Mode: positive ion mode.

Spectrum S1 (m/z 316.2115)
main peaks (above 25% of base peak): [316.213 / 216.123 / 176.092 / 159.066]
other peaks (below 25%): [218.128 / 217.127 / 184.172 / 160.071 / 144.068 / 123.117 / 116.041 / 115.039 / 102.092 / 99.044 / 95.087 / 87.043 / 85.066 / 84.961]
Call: Tentatively COC(=O)CCC(=O)OCCN1C(C)(C)CC(O)CC1(C)C (C16H29NO5, [M+H]+). RT 2.1 min.
Ranked candidates for C16H29NO5 [M+H]+: COC(=O)CCC(=O)OCCN1C(C)(C)CC(O)CC1(C)C (64%); C=C(CC(=O)OC)OOCCN1C(C)(C)CC(O)CC1(C)C (6%); COC(=O)CCC(=O)OCCN1C(C)(C)CCC(O)C1(C)C (3%); something else (27%)

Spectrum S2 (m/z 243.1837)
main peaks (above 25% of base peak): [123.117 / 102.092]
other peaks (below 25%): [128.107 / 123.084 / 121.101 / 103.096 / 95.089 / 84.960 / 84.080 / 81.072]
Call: Ranked ion formulas (unconfirmed): C11H23N4O2+, score 0.09. Fragments with one fitting formula: 84.080 C5H10N+, 81.072 C6H9+. RT 2.6 min.

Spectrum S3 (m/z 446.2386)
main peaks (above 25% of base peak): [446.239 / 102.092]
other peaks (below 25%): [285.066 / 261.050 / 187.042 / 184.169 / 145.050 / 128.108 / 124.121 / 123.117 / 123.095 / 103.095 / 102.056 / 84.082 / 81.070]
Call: Best ion formula, uncertain: C21H36NO9+. RT 3.0 min.
Ranked candidates for C21H35NO9 [M+H]+: CC1(C)CC(OC(=O)CCC(=O)OCCOC(=O)CCC(=O)O)CC(C)(C)N1CCO (in silico) (21%); something else (79%)

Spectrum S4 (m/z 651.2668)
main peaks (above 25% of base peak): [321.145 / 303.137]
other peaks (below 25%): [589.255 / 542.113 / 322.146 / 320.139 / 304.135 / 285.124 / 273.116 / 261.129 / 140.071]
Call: Best ion formula, uncertain: C33H39N4O10+. RT 3.5 min.

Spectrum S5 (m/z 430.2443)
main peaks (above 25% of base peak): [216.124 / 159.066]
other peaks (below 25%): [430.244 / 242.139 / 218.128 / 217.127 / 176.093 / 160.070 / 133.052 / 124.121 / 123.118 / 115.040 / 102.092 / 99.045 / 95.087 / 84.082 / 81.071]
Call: Likely COC(=O)CCC(=O)OCCN1C(C)(C)CC(OC(=O)CCC(=O)OC)CC1(C)C (C21H35NO8, [M+H]+). Class: Carboxylic acids and derivatives. RT 3.5 min.
Ranked candidates for C21H35NO8 [M+H]+: COC(=O)CCC(=O)OCCN1C(C)(C)CC(OC(=O)CCC(=O)OC)CC1(C)C (78%); something else (22%)

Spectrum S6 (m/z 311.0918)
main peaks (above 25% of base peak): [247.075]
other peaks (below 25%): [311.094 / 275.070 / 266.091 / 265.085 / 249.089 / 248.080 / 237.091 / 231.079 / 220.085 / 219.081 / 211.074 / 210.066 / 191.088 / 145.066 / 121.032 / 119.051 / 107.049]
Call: Fragments: 247.075 C17H11O2+, 107.049 C7H7O+. Ion C18H15O5+, likely [M+H]+ of C18H14O5; structure open. RT 3.5 min.

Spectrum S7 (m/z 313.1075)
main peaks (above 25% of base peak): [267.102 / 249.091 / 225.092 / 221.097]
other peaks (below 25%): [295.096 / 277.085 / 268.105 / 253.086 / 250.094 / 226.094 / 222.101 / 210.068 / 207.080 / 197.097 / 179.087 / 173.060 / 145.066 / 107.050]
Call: Ion C18H17O5+, likely [M+H]+ of C18H16O5; structure open. RT 3.7 min.

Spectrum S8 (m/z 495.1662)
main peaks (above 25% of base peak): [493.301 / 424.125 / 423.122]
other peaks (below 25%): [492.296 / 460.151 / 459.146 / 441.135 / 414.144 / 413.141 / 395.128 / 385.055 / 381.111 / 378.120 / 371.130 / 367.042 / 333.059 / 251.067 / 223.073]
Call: Best ion formula, uncertain: C27H27O9+. This ion alone may not settle the call. RT 3.9 min.

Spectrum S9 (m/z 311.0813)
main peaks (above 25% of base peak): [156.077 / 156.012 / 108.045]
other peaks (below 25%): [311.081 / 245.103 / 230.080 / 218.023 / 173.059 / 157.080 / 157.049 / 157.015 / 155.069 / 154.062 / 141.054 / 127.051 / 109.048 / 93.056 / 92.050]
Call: Assigned ions: 156.077 C6H10N3O2+, 156.012 C6H6NO2S+, 108.045 C6H6NO+, 92.050 C6H6N+. Likely Sulfadimethoxine, COc1cc(NS(=O)(=O)c2ccc(N)cc2)nc(OC)n1 (C12H14N4O4S, [M+H]+). Class: Benzene and substituted derivatives. RT 3.9 min.
Ranked candidates for C12H14N4O4S [M+H]+: Sulfadimethoxine, COc1cc(NS(=O)(=O)c2ccc(N)cc2)nc(OC)n1 (79%); sulphamoprine, COc1cc(OC)nc(NS(=O)(=O)c2ccc(N)cc2)n1 (9%); Sulfadoxine, COc1ncnc(NS(=O)(=O)c2ccc(N)cc2)c1OC (5%); something else (7%)

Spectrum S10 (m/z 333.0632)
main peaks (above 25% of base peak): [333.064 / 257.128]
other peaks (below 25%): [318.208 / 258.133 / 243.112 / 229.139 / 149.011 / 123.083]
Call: The ion is C12H14N4NaO4S+. This ion alone may not settle the call. RT 3.9 min.

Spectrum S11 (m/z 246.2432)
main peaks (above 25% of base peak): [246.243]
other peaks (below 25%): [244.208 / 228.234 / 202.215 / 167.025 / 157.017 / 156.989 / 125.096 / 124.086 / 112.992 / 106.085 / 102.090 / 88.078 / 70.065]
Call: The ion is C14H32NO2+. A better scan would help confirm this. RT 4.5 min.

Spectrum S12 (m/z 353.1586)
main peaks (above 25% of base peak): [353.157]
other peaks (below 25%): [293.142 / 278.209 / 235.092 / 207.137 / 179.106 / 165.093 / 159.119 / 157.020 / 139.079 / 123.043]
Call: Best ion formula, uncertain: C16H26NaO7+. A better scan would help confirm this. RT 5.1 min.

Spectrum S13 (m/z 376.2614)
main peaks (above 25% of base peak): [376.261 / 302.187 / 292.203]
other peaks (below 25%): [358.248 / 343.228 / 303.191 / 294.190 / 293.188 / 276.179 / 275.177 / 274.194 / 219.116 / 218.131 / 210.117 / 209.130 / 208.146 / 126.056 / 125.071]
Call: Peaks explained: 302.187 C17H24N3O2+, 292.203 C16H26N3O2+. Likely CC(C)(C)C(=O)Nc1cc(NC(=O)C(C)(C)C)cc(NC(=O)C(C)(C)C)c1 (C21H33N3O3, [M+H]+). Class: Benzene and substituted derivatives. RT 5.5 min.
Ranked candidates for C21H33N3O3 [M+H]+: CC(C)(C)C(=O)Nc1cc(NC(=O)C(C)(C)C)cc(NC(=O)C(C)(C)C)c1 (71%); something else (29%)

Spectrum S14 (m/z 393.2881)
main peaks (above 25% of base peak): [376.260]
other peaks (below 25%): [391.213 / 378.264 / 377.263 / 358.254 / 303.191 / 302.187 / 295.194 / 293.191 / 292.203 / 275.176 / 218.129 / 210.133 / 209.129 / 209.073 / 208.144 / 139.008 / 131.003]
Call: Assigned ions: 376.260 C21H34N3O3+, 292.203 C16H26N3O2+, 209.129 C11H17N2O2+. Tentatively CC(C)(C)C(=O)Nc1cc(NC(=O)C(C)(C)C)cc(NC(=O)C(C)(C)C)c1 (C21H33N3O3, [M+NH4]+). Class: Benzene and substituted derivatives. RT 5.5 min.
Ranked candidates for C21H33N3O3 [M+NH4]+: CC(C)(C)C(=O)Nc1cc(NC(=O)C(C)(C)C)cc(NC(=O)C(C)(C)C)c1 (67%); N-[3,5-bis(2-methylbutanoylamino)phenyl]-2-methylbutanamide, CCC(C)C(=O)Nc1cc(NC(=O)C(C)CC)cc(NC(=O)C(C)CC)c1 (5%); something else (28%)

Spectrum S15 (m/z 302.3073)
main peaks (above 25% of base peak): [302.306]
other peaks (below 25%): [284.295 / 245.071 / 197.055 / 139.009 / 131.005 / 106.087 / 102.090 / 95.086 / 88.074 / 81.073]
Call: The ion is C18H40NO2+. RT 5.9 min.

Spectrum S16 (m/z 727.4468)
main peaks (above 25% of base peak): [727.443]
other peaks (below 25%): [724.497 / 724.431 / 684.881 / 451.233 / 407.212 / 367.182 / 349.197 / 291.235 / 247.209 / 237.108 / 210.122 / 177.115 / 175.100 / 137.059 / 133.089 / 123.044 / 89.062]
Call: Fragments with one fitting formula: 89.062 C4H9O2+. Possible markers: 89.062 (polyethylene glycol unit). RT 6.8 min.

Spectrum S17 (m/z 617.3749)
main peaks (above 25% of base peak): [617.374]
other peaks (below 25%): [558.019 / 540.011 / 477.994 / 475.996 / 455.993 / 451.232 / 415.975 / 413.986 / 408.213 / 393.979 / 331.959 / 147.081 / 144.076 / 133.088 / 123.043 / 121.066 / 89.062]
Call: Fragments with one fitting formula: 89.062 C4H9O2+. RT 6.9 min.

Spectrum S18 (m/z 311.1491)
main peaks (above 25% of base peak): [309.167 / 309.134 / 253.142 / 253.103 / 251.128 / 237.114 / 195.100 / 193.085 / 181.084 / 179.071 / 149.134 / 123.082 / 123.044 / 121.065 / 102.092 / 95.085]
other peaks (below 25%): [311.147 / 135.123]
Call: Best ion formula, uncertain: C14H24NaO6+. A better scan would help confirm this. RT 9.0 min.

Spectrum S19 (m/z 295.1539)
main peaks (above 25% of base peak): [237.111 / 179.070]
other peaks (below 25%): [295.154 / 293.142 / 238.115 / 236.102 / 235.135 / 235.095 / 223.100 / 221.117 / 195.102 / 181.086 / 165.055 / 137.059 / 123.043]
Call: Assigned ions: 235.095 C11H16NaO4+, 165.055 C7H10NaO3+. Best ion formula, uncertain: C14H24NaO5+. RT 9.1 min.
Ranked candidates for C14H24O5 [M+Na]+: 1,2-bis[(4S)-2,2-dimethyl-1,3-dioxolan-4-yl]but-3-en-2-ol, C=CC(O)(CC1COC(C)(C)O1)C1COC(C)(C)O1 (16%); something else (84%)

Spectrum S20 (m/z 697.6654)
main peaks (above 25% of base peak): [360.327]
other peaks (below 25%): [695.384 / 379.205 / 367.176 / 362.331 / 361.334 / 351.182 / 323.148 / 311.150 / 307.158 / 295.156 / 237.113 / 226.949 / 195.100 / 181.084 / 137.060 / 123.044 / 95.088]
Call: Best ion formula, uncertain: C44H86N2NaO2+. This ion alone may not settle the call. RT 9.2 min.

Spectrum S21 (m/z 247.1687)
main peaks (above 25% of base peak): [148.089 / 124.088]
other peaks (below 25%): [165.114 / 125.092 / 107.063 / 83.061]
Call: Fragments: 165.114 C8H13N4+, 148.089 C8H10N3+, 124.088 C6H10N3+, 83.061 C4H7N2+. Best ion formula, uncertain: C12H19N6+. RT 9.2 min.

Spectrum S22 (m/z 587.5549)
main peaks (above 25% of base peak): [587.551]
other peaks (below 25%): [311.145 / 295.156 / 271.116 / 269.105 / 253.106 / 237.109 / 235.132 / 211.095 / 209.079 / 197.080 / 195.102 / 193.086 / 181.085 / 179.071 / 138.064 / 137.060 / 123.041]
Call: Best ion formula, uncertain: C36H72N2NaO2+. This ion alone may not settle the call. RT 9.3 min.

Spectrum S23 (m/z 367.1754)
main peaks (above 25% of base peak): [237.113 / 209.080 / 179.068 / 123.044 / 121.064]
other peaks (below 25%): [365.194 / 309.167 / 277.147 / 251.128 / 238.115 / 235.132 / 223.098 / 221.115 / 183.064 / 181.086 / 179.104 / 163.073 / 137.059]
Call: Ion C17H28NaO7+, likely [M+Na]+ of C17H28O7; structure open. RT 9.3 min.

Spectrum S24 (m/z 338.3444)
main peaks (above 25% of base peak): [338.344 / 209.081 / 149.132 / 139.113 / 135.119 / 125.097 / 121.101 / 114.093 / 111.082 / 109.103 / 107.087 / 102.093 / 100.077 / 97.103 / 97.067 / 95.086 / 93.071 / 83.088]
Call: Main product ions: 135.119 C10H15+, 121.101 C9H13+, 114.093 C6H12NO+, 97.103 C7H13+, 95.086 C7H11+, 83.088 C6H11+. A weak lead: FA 22:1 amide, C22H43NO, [M+H]+. RT 9.7 min.

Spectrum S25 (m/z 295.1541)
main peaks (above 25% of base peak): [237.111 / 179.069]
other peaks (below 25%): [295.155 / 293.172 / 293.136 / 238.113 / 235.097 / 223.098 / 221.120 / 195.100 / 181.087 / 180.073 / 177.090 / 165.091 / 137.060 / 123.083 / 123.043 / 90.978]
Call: Best ion formula, uncertain: C14H24NaO5+. RT 9.7 min.
Ranked candidates for C14H24O5 [M+Na]+: 1,2-bis[(4S)-2,2-dimethyl-1,3-dioxolan-4-yl]but-3-en-2-ol, C=CC(O)(CC1COC(C)(C)O1)C1COC(C)(C)O1 (16%); something else (84%)

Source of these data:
Species: Rhinoceros unicornis
MS platform: maXis
Study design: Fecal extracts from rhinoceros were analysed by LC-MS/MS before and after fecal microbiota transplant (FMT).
Method: maXis C18 UHPLC positive
Material: feces
Extract: methanol
Title: SD Zoo - Rhino FMT - Maxis
Keywords: Rhino, fecal
